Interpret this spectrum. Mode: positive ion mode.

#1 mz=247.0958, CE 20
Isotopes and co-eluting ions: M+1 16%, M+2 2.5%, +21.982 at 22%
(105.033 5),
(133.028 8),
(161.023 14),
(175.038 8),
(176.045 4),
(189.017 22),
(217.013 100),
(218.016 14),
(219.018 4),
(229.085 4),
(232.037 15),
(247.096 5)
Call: Ion C14H15O4+, likely [M+H]+ of C14H14O4; structure open. Some main peaks are unassigned, so the spectrum may be mixed. Observed at 19 s.

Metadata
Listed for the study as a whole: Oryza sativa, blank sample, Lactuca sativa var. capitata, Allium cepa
Instrument: Waters Xevo G2 Q-Tof
This injection: organism: Glehnia littoralis; tissue: leaf, stem
Title: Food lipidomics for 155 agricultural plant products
